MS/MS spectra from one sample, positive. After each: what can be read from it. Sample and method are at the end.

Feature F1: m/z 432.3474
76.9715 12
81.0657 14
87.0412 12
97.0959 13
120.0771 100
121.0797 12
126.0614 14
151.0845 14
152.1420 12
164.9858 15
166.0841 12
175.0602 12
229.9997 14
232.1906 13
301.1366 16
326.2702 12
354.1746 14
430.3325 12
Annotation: Tentative composition C27H46NO3+. Much of the strong signal is not assigned to this ion. Retention 9.4 min.

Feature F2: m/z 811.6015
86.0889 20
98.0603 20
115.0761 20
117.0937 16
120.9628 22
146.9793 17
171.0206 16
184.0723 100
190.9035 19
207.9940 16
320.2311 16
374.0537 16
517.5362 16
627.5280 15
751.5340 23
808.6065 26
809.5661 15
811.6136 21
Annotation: Tentative composition C46H85NO8P+. The selected precursor is its M+1 isotope peak. Retention 12.3 min.

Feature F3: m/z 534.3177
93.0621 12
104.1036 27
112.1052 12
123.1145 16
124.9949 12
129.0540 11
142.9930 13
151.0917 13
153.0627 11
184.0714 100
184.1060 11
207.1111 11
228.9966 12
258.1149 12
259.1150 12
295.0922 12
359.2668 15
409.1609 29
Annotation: Tentative composition C26H49NO8P+. Retention 5.7 min.

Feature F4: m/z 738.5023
120.9576 14
125.0056 14
164.0076 46 C2H8NNaO4P+
171.1137 14
184.0709 100
186.0717 14 C6H13NNaO4+
200.0800 17
253.9320 15
305.9332 13
507.0696 13
559.4109 14
593.5420 15
597.4894 36
599.5082 15
601.5170 23 C37H70NaO4+
694.2048 14
695.4523 18
738.5042 33 C39H74NNaO8P+ (precursor)
Annotation: Tentative composition C39H74NNaO8P+. This ion alone may not settle the call. Retention 7.7 min.

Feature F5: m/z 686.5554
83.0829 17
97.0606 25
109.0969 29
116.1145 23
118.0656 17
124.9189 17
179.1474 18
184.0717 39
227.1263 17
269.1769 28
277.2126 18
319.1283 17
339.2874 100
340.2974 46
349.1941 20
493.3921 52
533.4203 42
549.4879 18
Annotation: Low-mass fragments fit 118.0656 C8H8N+. Retention 9.6 min.

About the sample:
Species named by the depositors: Homo sapiens
Mass spectrometer: maXis
Preparation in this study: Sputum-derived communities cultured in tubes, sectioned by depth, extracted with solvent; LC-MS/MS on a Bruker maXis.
Material: sputum culture section
Study: 3D WinCF Tubes
Repository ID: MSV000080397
